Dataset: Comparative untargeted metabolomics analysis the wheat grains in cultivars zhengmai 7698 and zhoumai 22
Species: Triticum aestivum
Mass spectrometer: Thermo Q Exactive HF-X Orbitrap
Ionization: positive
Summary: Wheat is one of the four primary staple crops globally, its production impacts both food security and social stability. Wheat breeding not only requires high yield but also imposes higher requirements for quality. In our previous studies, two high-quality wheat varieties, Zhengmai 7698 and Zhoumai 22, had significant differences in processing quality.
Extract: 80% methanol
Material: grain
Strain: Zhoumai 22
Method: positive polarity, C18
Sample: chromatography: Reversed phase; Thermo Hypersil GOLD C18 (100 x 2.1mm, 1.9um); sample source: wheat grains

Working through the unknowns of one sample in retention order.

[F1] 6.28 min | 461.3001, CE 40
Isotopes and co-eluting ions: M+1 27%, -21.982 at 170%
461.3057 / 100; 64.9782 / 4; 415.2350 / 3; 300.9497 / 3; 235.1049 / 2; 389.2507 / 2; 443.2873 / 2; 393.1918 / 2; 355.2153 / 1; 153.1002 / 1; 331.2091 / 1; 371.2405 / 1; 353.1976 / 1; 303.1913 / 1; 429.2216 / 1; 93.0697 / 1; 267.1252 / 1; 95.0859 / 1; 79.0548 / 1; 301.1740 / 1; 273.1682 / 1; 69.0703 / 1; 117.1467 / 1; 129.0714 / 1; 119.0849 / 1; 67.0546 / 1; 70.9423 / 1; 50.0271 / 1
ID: Fragments with one fitting formula: 95.0859 C7H11+, 93.0697 C7H9+, 79.0548 C6H7+, 69.0703 C5H9+, 67.0546 C5H7+.

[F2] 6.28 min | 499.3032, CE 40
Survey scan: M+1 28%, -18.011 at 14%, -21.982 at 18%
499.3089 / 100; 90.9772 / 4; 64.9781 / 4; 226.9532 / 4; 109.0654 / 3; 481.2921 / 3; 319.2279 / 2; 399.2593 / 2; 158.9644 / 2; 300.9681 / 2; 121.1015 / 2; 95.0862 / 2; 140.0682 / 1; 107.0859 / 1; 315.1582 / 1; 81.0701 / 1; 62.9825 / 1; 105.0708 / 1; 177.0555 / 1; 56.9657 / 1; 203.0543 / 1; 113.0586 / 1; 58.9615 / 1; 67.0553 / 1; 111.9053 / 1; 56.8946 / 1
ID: Fragments with one fitting formula: 121.1015 C9H13+, 109.0654 C7H9O+, 107.0859 C8H11+, 105.0708 C8H9+, 95.0862 C7H11+, 81.0701 C6H9+.

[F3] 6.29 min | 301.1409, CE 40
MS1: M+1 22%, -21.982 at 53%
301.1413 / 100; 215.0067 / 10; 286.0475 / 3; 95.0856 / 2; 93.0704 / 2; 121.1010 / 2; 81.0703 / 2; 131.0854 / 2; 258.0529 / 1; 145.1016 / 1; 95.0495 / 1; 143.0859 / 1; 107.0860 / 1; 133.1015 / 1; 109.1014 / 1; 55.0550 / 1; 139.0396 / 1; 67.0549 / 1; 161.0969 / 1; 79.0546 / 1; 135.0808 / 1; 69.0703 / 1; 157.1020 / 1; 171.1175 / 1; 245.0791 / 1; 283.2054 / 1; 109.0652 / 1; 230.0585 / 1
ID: C16H22NaO4+; most likely C16H22O4 as [M+Na]+. No structure assigned. A better scan would help confirm this. Confidence 0.72.
Annotated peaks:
- 55.0550: C4H7+
- 67.0549: C5H7+
- 69.0703: C5H9+
- 79.0546: C6H7+
- 81.0703: C6H9+
- 93.0704: C7H9+
- 95.0495: C6H7O+
- 95.0856: C7H11+
- 107.0860: C8H11+ (C8H11NaO4 lost)
- 109.0652: C7H9O+ (C9H13NaO3 lost)
- 109.1014: C8H13+ (C8H9NaO4 lost)
- 121.1010: C9H13+ (C7H9NaO4 lost)
- 131.0854: C10H11+ (C6H11NaO4 lost)
- 133.1015: C10H13+ (C6H9NaO4 lost)
- 135.0808: C9H11O+ (C7H11NaO3 lost)
- 139.0396: C7H7O3+ (C9H15NaO lost)
- 143.0859: C11H11+ (C5H11NaO4 lost)
- 145.1016: C11H13+ (C5H9NaO4 lost)
- 157.1020: C12H13+ (C4H9NaO4 lost)
- 161.0969: C11H13O+ (C5H9NaO3 lost)
- 171.1175: C13H15+ (C3H7NaO4 lost)
- 245.0791: C12H14NaO4+ (C4H8 lost)
- 301.1413: precursor

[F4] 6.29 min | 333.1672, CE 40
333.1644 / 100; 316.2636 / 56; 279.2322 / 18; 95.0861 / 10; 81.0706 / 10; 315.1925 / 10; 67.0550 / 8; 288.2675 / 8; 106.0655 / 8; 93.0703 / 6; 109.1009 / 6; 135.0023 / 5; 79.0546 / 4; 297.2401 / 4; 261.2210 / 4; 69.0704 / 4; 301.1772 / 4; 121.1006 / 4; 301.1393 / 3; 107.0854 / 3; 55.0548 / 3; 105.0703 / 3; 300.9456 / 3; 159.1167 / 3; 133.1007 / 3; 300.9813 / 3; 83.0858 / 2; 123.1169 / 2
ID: C17H26NaO5+; most likely C17H26O5 as [M+Na]+. No structure assigned. The spectrum may be mixed.

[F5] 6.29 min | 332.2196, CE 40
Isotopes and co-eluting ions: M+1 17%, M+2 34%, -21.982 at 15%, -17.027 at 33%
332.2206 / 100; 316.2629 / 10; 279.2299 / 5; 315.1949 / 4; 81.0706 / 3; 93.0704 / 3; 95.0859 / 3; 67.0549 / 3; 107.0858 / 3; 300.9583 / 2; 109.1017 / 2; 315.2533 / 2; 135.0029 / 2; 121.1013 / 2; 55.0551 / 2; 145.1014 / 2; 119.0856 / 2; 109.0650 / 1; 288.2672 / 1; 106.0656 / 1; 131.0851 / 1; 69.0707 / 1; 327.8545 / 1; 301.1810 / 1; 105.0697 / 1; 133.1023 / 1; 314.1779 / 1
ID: The ion is C18H31NNaO3+. Another ion of the same compound would help confirm this. Confidence 0.92.
Annotated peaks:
- 55.0551: C4H7+
- 67.0549: C5H7+
- 69.0707: C5H9+
- 81.0706: C6H9+
- 93.0704: C7H9+
- 95.0859: C7H11+
- 105.0697: C8H9+
- 106.0656: C7H8N+
- 107.0858: C8H11+
- 109.0650: C7H9O+
- 109.1017: C8H13+
- 119.0856: C9H11+
- 121.1013: C9H13+
- 131.0851: C10H11+
- 133.1023: C10H13+ (C8H18NNaO3 lost)
- 145.1014: C11H13+ (C7H18NNaO3 lost)
- 315.1949: C18H28NaO3+ (NH3 lost)
- 332.2206: precursor

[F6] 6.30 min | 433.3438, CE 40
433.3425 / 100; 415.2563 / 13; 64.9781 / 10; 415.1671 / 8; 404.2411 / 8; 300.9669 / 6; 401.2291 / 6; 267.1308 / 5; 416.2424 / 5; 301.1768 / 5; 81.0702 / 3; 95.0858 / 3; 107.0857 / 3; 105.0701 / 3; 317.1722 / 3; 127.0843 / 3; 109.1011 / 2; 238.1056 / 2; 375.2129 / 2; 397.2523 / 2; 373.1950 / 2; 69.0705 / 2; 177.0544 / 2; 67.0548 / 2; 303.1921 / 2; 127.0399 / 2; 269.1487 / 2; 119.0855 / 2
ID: Fragments with one fitting formula: 127.0399 C6H7O3+, 119.0855 C9H11+, 109.1011 C8H13+, 107.0857 C8H11+, 105.0701 C8H9+, 95.0858 C7H11+, 81.0702 C6H9+, 69.0705 C5H9+, 67.0548 C5H7+. The spectrum may be mixed.

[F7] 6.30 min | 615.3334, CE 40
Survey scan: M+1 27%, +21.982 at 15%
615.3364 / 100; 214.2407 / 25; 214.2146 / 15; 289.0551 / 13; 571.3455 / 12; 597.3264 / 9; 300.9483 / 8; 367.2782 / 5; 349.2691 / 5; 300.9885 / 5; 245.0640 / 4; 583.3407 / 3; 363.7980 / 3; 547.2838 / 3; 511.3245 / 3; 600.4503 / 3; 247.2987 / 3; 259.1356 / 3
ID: The ion is C29H52NaO12+. A better scan would help confirm this.

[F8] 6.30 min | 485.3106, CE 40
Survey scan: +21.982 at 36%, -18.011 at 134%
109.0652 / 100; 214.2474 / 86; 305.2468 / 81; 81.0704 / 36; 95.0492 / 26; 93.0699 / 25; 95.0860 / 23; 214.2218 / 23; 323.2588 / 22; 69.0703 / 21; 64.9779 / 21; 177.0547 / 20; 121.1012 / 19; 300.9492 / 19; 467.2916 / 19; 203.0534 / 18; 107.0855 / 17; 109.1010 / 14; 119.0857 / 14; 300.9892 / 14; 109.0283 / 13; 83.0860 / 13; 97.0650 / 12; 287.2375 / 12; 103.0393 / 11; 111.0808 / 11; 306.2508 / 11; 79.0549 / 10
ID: Losses from the precursor: C6H10O5 to 323.2588, C6H12O6 to 305.2468. Fragments with one fitting formula: 121.1012 C9H13+, 119.0857 C9H11+, 111.0808 C7H11O+, 109.1010 C8H13+, 109.0652 C7H9O+, 107.0855 C8H11+, 103.0393 C4H7O3+, 97.0650 C6H9O+, 95.0860 C7H11+, 95.0492 C6H7O+, 93.0699 C7H9+, 83.0860 C6H11+, 81.0704 C6H9+, 79.0549 C6H7+, 69.0703 C5H9+.

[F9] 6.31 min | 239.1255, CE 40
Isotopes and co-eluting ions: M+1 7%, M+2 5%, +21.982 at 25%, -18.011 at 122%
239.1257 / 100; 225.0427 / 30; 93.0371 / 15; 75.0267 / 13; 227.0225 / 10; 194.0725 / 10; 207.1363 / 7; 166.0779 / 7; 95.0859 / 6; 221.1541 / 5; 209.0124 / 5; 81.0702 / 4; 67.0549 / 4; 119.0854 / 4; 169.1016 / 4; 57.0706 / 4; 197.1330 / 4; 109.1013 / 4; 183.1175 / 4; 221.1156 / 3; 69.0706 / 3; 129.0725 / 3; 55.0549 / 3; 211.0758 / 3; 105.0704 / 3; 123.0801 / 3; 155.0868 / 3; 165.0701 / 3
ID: C11H20NaO4+; most likely C11H20O4 as [M+Na]+. No structure assigned.

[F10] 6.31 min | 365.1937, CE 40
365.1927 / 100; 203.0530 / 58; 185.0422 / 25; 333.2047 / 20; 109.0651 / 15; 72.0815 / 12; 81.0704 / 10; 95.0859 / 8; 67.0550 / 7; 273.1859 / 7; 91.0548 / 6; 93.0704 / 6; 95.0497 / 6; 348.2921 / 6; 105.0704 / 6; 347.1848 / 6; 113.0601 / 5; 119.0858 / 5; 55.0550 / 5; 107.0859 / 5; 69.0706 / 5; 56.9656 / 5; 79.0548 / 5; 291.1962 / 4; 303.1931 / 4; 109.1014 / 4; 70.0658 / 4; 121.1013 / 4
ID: C18H30NaO6+; most likely C18H30O6 as [M+Na]+. No structure assigned. Confidence 0.80. The spectrum may be mixed.
Annotated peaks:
- 55.0550: C4H7+
- 67.0550: C5H7+
- 69.0706: C5H9+
- 79.0548: C6H7+
- 81.0704: C6H9+
- 91.0548: C7H7+
- 93.0704: C7H9+
- 95.0497: C6H7O+
- 95.0859: C7H11+
- 105.0704: C8H9+
- 107.0859: C8H11+
- 109.0651: C7H9O+
- 109.1014: C8H13+
- 113.0601: C6H9O2+
- 119.0858: C9H11+
- 121.1013: C9H13+
- 185.0422: C6H10NaO5+ (C12H20O lost)
- 203.0530: C6H12NaO6+ (C12H18 lost)
- 273.1859: C18H25O2+ (H5NaO4 lost)
- 291.1962: C18H27O3+ (H3NaO3 lost)
- 303.1931: C17H28NaO3+ (CH2O3 lost)
- 347.1848: C18H28NaO5+ (H2O lost)
- 365.1927: precursor

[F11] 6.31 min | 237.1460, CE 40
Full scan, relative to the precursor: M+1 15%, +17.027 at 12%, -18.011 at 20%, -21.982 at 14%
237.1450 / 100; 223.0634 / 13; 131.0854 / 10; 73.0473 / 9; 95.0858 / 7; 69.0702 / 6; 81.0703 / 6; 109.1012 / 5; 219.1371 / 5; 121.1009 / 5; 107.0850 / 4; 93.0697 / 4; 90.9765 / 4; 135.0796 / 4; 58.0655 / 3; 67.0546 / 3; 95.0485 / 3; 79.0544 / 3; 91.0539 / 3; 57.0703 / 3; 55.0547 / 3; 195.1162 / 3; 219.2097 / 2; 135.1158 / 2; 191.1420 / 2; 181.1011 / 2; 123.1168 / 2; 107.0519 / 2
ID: Losses from the precursor: H2O to 219.1371, CH2O2 to 191.1420. Fragments with one fitting formula: 123.1168 C9H15+, 109.1012 C8H13+, 95.0858 C7H11+, 81.0703 C6H9+, 69.0702 C5H9+, 67.0546 C5H7+, 58.0655 C3H8N+, 57.0703 C4H9+, 55.0547 C4H7+.

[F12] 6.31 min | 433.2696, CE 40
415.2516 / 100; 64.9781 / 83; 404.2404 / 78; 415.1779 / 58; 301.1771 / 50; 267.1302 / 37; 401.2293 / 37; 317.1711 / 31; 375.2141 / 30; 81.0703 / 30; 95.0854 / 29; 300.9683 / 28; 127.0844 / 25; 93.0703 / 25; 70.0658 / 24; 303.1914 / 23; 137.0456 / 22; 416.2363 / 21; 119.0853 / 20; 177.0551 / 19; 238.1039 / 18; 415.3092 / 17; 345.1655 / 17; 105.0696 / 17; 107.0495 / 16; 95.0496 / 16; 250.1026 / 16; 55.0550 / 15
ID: Fragments with one fitting formula: 119.0853 C9H11+, 107.0495 C7H7O+, 105.0696 C8H9+, 95.0854 C7H11+, 95.0496 C6H7O+, 93.0703 C7H9+, 81.0703 C6H9+, 70.0658 C4H8N+, 55.0550 C4H7+. Commonly read as 70.0658 (proline immonium), though other structures fit. The spectrum may be mixed.

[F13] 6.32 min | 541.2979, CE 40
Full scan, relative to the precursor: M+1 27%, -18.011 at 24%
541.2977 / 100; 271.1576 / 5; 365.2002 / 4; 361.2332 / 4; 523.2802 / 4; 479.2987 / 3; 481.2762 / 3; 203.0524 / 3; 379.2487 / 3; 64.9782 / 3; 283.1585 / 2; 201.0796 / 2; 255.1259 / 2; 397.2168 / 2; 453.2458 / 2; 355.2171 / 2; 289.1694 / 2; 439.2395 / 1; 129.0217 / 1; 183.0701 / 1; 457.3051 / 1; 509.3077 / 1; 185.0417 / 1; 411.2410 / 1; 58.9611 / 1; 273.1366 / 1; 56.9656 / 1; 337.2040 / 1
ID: The ion is C26H46NaO10+. A better scan would help confirm this.

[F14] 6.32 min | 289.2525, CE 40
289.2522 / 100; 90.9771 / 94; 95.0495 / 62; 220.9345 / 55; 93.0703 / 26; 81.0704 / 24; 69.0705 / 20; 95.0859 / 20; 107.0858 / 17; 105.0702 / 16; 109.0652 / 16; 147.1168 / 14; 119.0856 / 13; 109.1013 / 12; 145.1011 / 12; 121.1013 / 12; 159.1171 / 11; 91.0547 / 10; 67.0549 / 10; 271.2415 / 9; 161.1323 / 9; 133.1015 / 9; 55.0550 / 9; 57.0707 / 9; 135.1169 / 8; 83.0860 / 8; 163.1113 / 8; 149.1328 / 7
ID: The ion is C20H33O+. Confidence 1.00. The spectrum may be mixed.
Annotated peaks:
- 55.0550: C4H7+
- 57.0707: C4H9+
- 67.0549: C5H7+
- 69.0705: C5H9+
- 81.0704: C6H9+
- 83.0860: C6H11+
- 91.0547: C7H7+ (C13H26O lost)
- 93.0703: C7H9+ (C13H24O lost)
- 95.0495: C6H7O+ (C14H26 lost)
- 95.0859: C7H11+ (C13H22O lost)
- 105.0702: C8H9+ (C12H24O lost)
- 107.0858: C8H11+ (C12H22O lost)
- 109.0652: C7H9O+ (C13H24 lost)
- 109.1013: C8H13+ (C12H20O lost)
- 119.0856: C9H11+ (C11H22O lost)
- 121.1013: C9H13+ (C11H20O lost)
- 133.1015: C10H13+ (C10H20O lost)
- 135.1169: C10H15+ (C10H18O lost)
- 145.1011: C11H13+ (C9H20O lost)
- 147.1168: C11H15+ (C9H18O lost)
- 149.1328: C11H17+ (C9H16O lost)
- 159.1171: C12H15+ (C8H18O lost)
- 161.1323: C12H17+ (C8H16O lost)
- 163.1113: C11H15O+ (C9H18 lost)
- 289.2522: precursor

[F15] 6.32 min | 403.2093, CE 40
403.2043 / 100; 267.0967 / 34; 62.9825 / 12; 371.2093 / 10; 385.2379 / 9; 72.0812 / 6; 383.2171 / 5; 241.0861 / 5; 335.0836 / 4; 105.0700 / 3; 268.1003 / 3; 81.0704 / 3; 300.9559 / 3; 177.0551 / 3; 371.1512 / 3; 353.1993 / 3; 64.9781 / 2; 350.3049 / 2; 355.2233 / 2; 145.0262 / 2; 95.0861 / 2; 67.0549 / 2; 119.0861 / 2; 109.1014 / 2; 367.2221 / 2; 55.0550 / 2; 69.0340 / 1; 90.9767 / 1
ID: Fragments with one fitting formula: 119.0861 C9H11+, 109.1014 C8H13+, 105.0700 C8H9+, 95.0861 C7H11+, 81.0704 C6H9+, 72.0812 C4H10N+, 67.0549 C5H7+. The spectrum may be mixed.

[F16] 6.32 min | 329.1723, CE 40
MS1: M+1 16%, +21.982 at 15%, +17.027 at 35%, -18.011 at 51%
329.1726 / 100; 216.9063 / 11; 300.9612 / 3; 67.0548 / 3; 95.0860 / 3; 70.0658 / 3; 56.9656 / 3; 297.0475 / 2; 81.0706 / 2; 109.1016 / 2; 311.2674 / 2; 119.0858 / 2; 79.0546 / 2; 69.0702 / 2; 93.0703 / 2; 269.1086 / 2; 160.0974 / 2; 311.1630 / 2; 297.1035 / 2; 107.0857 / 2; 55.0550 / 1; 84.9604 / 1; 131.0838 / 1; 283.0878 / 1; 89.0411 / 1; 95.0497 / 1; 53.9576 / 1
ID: Losses from the precursor: H2O to 311.1630. Fragments with one fitting formula: 160.0974 C7H14NO3+, 119.0858 C9H11+, 109.1016 C8H13+, 107.0857 C8H11+, 95.0860 C7H11+, 95.0497 C6H7O+, 93.0703 C7H9+, 81.0706 C6H9+, 79.0546 C6H7+, 70.0658 C4H8N+, 69.0702 C5H9+, 67.0548 C5H7+, 55.0550 C4H7+. Commonly read as 70.0658 (proline immonium), though other structures fit.

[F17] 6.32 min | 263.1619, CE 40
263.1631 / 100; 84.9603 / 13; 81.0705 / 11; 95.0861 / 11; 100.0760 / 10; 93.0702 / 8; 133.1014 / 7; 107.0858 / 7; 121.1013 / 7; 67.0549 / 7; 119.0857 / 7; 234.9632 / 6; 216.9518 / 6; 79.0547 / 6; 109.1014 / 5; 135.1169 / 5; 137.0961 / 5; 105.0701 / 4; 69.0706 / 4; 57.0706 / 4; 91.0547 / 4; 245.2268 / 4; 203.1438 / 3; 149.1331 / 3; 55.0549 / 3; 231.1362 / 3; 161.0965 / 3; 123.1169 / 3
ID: Tentative composition C14H24NaO3+. Confidence 0.81. The spectrum may be mixed.
Annotated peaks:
- 55.0549: C4H7+
- 57.0706: C4H9+
- 67.0549: C5H7+ (C9H17NaO3 lost)
- 69.0706: C5H9+ (C9H15NaO3 lost)
- 79.0547: C6H7+ (C8H17NaO3 lost)
- 81.0705: C6H9+ (C8H15NaO3 lost)
- 91.0547: C7H7+ (C7H17NaO3 lost)
- 93.0702: C7H9+ (C7H15NaO3 lost)
- 95.0861: C7H11+ (C7H13NaO3 lost)
- 105.0701: C8H9+ (C6H15NaO3 lost)
- 107.0858: C8H11+ (C6H13NaO3 lost)
- 109.1014: C8H13+ (C6H11NaO3 lost)
- 119.0857: C9H11+ (C5H13NaO3 lost)
- 121.1013: C9H13+ (C5H11NaO3 lost)
- 123.1169: C9H15+ (C5H9NaO3 lost)
- 133.1014: C10H13+ (C4H11NaO3 lost)
- 135.1169: C10H15+ (C4H9NaO3 lost)
- 137.0961: C9H13O+ (C5H11NaO2 lost)
- 149.1331: C11H17+ (C3H7NaO3 lost)
- 161.0965: C11H13O+ (C3H11NaO2 lost)
- 203.1438: C14H19O+ (H5NaO2 lost)
- 231.1362: C13H20NaO2+ (CH4O lost)
- 263.1631: precursor

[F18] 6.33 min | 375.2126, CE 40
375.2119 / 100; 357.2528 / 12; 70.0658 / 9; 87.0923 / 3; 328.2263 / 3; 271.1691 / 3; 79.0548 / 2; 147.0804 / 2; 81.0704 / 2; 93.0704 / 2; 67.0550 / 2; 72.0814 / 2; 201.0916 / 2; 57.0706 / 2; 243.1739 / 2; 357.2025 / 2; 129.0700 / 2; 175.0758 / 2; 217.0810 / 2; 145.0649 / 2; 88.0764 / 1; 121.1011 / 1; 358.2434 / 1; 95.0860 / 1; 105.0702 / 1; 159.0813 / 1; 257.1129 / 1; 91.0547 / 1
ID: Fragments with one fitting formula: 129.0700 C10H9+, 121.1011 C9H13+, 105.0702 C8H9+, 95.0860 C7H11+, 93.0704 C7H9+, 91.0547 C7H7+, 88.0764 C4H10NO+, 87.0923 C4H11N2+, 81.0704 C6H9+, 79.0548 C6H7+, 72.0814 C4H10N+, 70.0658 C4H8N+, 67.0550 C5H7+, 57.0706 C4H9+. Commonly read as 70.0658 (proline immonium), though other structures fit. The spectrum may be mixed.

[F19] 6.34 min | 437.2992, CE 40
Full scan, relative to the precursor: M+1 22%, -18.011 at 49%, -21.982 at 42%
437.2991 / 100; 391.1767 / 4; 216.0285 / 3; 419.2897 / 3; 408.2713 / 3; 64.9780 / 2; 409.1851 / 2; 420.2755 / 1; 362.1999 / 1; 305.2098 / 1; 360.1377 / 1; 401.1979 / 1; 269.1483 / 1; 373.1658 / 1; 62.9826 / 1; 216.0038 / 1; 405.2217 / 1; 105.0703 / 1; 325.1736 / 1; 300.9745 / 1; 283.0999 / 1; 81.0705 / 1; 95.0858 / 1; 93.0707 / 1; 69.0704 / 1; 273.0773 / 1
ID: Tentative composition C22H42N2NaO5+.
